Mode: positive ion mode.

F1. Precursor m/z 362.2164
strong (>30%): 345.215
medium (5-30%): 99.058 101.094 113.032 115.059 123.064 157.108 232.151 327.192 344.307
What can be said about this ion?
Composition C17H32NO7+; not identified further. This scan alone may not settle the call. Estimated probability 0.95. RT = 1.9 min

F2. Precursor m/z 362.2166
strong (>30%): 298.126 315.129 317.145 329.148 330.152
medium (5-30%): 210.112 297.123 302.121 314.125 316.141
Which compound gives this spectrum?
Composition C17H32NO7+; not identified further. This scan alone may not settle the call. Some main peaks are unassigned, so the spectrum may be mixed. RT = 2.3 min

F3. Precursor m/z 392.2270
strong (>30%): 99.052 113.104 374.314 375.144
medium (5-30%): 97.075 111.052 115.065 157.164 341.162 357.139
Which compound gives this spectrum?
By mass alone: 97.075 C5H9N2+. RT = 0.8 min

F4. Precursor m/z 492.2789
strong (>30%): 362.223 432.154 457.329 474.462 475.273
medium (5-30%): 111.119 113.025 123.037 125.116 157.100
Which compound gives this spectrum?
Composition C23H42NO10+; not identified further. This scan alone may not settle the call. Some main peaks are unassigned, so the spectrum may be mixed. RT = 0.6 min

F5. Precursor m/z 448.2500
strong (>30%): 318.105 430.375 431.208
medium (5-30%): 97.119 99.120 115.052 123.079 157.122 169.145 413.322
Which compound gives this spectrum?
By mass alone: 157.122 C9H17O2+. RT = 2.0 min

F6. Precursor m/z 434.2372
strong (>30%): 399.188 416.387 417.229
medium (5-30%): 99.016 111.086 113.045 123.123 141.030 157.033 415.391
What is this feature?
Best ion formula, uncertain: C20H36NO9+. This scan alone may not settle the call. RT = 2.0 min

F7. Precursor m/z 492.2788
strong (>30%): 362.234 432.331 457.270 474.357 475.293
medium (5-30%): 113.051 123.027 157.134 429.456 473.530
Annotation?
Composition C23H42NO10+; not identified further. This scan alone may not settle the call. RT = 2.2 min

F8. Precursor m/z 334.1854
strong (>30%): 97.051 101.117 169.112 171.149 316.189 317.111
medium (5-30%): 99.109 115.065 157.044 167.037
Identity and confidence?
By mass alone: 171.149 C9H19N2O+, 97.051 C3H5N4+. RT = 1.2 min

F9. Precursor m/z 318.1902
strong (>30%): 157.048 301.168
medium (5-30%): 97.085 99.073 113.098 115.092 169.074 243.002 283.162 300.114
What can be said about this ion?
Composition C15H28NO6+; not identified further. This scan alone may not settle the call. RT = 0.5 min

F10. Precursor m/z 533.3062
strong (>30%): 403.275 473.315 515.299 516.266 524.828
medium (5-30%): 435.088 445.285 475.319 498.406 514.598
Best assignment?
Best ion formula, uncertain: C28H46NaO8+. RT = 1.8 min

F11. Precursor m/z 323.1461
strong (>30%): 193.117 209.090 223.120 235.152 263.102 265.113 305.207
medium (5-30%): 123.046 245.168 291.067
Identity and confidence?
Best ion formula, uncertain: C15H24NaO6+. This scan alone may not settle the call. RT = 2.7 min

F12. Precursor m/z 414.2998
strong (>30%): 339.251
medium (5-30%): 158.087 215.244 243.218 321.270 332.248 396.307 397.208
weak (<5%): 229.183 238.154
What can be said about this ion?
Composition C26H40NO3+; not identified further. This scan alone may not settle the call. Some main peaks are unassigned, so the spectrum may be mixed. RT = 2.5 min

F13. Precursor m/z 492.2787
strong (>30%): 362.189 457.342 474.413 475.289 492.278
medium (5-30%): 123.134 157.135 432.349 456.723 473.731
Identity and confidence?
Composition C23H42NO10+; not identified further. This scan alone may not settle the call. Some main peaks are unassigned, so the spectrum may be mixed. RT = 1.7 min

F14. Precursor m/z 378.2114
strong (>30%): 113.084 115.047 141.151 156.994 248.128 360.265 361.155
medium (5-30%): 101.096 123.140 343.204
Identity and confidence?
By mass alone: 101.096 C6H13O+. RT = 1.9 min

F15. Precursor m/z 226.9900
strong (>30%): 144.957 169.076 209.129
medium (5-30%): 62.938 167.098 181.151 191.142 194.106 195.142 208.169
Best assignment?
Likely inorganic or metal-containing ion. This scan alone may not settle the call. Estimated probability 0.75. RT = 2.8 min

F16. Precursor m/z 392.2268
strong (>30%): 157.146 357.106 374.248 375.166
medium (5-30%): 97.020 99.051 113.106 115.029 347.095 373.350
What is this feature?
Best ion formula, uncertain: C18H34NO8+. This scan alone may not settle the call. Some main peaks are unassigned, so the spectrum may be mixed. RT = 2.1 min

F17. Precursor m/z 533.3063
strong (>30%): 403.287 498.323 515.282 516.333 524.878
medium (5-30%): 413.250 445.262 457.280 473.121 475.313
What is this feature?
Best ion formula, uncertain: C28H46NaO8+. This scan alone may not settle the call. RT = 1.0 min

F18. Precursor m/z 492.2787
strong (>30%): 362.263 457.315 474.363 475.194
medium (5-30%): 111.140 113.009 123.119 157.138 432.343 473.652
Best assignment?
Composition C23H42NO10+; not identified further. This scan alone may not settle the call. Some main peaks are unassigned, so the spectrum may be mixed. RT = 1.1 min

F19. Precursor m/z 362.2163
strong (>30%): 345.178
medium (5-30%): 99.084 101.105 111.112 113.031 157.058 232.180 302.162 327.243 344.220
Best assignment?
Composition C17H32NO7+; not identified further. This scan alone may not settle the call. RT = 0.5 min

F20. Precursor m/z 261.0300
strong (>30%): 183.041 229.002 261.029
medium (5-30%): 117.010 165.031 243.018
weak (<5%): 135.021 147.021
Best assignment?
Likely metal adduct ion. Estimated probability 0.72. RT = 2.4 min

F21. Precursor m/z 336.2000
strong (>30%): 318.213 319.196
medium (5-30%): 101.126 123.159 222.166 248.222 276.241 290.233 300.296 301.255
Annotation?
Best ion formula, uncertain: C15H30NO7+. This ion alone may not settle the call. RT = 1.3 min

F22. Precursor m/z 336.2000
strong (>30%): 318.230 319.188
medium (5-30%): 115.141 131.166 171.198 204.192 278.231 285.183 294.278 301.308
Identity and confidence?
Best ion formula, uncertain: C15H30NO7+. This ion alone may not settle the call. Some main peaks are unassigned, so the spectrum may be mixed. RT = 1.6 min

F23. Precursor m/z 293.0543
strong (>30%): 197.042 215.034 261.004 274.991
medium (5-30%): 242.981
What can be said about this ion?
Likely inorganic or metal-containing ion. This scan alone may not settle the call. Estimated probability 0.78. RT = 2.5 min

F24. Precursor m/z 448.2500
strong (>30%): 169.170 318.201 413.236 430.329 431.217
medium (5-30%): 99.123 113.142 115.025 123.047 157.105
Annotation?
By mass alone: 169.170 C10H21N2+. RT = 0.9 min

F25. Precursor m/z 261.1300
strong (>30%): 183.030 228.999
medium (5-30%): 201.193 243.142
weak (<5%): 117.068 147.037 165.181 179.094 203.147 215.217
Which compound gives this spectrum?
Composition C10H22NaO6+; not identified further. This ion alone may not settle the call. RT = 2.7 min

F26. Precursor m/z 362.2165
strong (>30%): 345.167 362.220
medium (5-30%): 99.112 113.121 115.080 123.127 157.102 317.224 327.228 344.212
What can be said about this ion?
Composition C17H32NO7+; not identified further. This scan alone may not settle the call. Some main peaks are unassigned, so the spectrum may be mixed. RT = 1.0 min

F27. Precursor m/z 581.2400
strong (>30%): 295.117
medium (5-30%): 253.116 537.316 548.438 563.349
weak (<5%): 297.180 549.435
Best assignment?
Best ion formula, uncertain: C33H33N4O6+. This scan alone may not settle the call. Estimated probability 0.72. RT = 2.4 min.
Peaks: 295.117: C15H19O6+

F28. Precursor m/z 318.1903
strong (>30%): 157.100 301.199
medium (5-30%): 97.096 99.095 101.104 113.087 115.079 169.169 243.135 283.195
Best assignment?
Composition C15H28NO6+; not identified further. This scan alone may not settle the call. Some main peaks are unassigned, so the spectrum may be mixed. RT = 1.9 min

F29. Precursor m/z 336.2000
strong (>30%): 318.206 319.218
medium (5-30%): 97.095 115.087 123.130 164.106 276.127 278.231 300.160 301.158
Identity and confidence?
No confident match or formula. RT = 2.0 min

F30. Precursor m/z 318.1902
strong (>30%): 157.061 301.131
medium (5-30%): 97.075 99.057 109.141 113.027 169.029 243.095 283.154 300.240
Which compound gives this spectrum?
Best ion formula, uncertain: C15H28NO6+. This scan alone may not settle the call. Some main peaks are unassigned, so the spectrum may be mixed. RT = 1.1 min

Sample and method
Organism or sample type: Homo sapiens
Instrument: LTQ Velos ETD
Material: blood plasma
Method: LC-MS/MS lipidomics positive mode
Clinical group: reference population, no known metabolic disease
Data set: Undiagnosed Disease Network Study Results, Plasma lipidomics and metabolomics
